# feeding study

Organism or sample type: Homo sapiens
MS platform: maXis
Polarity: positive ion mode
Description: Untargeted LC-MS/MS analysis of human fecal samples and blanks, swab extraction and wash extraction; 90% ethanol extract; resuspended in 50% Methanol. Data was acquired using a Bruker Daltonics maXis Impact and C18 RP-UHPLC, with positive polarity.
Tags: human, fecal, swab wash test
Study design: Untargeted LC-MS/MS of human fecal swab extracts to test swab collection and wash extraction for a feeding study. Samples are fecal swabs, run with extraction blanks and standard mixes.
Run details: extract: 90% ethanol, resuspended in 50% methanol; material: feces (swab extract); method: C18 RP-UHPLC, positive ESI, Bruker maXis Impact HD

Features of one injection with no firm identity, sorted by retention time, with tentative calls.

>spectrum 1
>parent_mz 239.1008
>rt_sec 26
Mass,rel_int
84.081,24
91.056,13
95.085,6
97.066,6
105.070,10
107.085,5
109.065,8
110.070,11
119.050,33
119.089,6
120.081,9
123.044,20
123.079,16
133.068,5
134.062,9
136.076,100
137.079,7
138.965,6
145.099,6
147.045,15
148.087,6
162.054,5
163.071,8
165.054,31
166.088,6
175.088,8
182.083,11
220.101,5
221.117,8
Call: C9H16N2NaO4+; most likely C9H16N2O4 as [M+Na]+. No structure assigned. This ion alone may not settle the call. (p = 0.88).
Annotated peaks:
- m/z 84.081 C5H10N+
- m/z 105.070 C8H9+
- m/z 107.085 C8H11+
- m/z 109.065 C7H9O+
- m/z 119.050 C8H7O+
- m/z 120.081 C8H10N+
- m/z 136.076 C8H10NO+
- m/z 147.045 C9H7O2+ (H9N2NaO2 lost)
- m/z 162.054 C7H9NNaO2+ (C2H7NO2 lost)
- m/z 163.071 C5H11N2O4+ (C4H5Na lost)

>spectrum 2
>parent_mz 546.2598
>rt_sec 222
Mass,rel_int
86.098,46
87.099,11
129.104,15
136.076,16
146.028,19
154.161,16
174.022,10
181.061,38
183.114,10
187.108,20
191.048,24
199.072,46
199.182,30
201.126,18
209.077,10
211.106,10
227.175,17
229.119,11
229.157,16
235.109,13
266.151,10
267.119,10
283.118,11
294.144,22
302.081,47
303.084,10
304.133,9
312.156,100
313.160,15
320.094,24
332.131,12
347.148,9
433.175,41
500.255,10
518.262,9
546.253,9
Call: Tentative composition C23H40N5O8S+. (p = 0.87).
Annotated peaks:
- m/z 136.076 C8H10NO+
- m/z 146.028 C5H8NO2S+
- m/z 174.022 C6H8NO3S+
- m/z 181.061 C8H9N2O3+
- m/z 183.114 C9H15N2O2+
- m/z 187.108 C8H15N2O3+
- m/z 199.072 C8H11N2O4+
- m/z 201.126 C12H15N3+•
- m/z 227.175 C12H23N2O2+
- m/z 229.119 C10H17N2O4+
- m/z 229.157 C14H19N3+•
- m/z 235.109 C12H15N2O3+
- m/z 266.151 C13H20N3O3+
- m/z 302.081 C11H16N3O5S+
- m/z 312.156 C14H22N3O5+
- m/z 320.094 C13H20O7S+•
- m/z 332.131 C15H24O6S+•
- m/z 433.175 C17H29N4O7S+
- m/z 500.255 C22H38N5O6S+ (CH2O2 lost)

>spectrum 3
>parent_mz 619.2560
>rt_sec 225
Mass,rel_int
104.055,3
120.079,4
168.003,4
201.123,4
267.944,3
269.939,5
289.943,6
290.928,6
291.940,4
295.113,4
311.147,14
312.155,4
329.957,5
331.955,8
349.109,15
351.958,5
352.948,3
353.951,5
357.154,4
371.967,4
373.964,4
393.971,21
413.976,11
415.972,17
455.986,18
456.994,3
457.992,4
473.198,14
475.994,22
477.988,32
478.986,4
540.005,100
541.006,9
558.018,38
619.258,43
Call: Tentative composition C26H44NaO15+. Much of the strong signal is not assigned to this ion.

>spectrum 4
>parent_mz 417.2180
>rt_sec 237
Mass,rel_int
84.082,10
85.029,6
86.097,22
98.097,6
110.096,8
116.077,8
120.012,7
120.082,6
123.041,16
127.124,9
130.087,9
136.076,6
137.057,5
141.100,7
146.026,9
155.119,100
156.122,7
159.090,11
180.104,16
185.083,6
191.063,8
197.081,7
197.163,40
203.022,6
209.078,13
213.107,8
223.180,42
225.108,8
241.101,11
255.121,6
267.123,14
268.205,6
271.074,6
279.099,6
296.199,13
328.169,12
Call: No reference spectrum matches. No formula scored well. Fragments with one fitting formula: 155.119 C8H15N2O+, 136.076 C8H10NO+, 127.124 C7H15N2+, 110.096 C7H12N+, 98.097 C6H12N+, 86.097 C5H12N+, 85.029 C4H5O2+.

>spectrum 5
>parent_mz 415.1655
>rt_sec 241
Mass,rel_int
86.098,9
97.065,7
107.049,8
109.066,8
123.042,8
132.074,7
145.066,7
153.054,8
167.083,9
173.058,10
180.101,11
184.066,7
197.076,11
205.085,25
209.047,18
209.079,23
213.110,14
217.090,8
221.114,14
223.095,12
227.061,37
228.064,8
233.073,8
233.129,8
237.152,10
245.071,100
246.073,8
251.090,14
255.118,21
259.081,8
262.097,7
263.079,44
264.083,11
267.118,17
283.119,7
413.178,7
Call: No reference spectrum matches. No formula scored well. Fragments with one fitting formula: 109.066 C7H9O+, 107.049 C7H7O+.

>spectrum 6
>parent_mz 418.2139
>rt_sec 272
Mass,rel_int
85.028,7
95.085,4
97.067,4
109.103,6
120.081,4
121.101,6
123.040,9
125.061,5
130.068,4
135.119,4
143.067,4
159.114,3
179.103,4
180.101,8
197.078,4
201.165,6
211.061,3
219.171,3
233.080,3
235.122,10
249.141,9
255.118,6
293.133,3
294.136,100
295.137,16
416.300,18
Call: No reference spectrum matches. No formula scored well. Fragments with one fitting formula: 121.101 C9H13+, 85.028 C4H5O2+.

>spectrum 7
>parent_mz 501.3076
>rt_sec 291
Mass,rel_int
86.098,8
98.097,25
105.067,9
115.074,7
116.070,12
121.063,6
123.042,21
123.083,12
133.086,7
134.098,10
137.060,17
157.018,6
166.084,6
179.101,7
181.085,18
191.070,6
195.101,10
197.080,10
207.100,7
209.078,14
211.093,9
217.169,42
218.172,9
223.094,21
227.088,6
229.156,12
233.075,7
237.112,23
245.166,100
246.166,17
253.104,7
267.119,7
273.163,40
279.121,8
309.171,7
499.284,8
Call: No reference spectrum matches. No formula scored well. Fragments with one fitting formula: 116.070 C5H10NO2+, 98.097 C6H12N+.

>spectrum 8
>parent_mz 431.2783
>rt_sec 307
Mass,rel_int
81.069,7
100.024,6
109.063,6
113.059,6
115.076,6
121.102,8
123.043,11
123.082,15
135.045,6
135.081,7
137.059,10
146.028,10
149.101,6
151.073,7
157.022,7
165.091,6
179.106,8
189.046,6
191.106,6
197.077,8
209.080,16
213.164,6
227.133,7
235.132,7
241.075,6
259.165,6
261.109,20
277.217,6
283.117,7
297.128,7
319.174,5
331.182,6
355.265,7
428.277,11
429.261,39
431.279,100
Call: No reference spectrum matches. No formula scored well. Fragments with one fitting formula: 135.081 C9H11O+, 121.102 C9H13+, 115.076 C6H11O2+, 81.069 C6H9+.
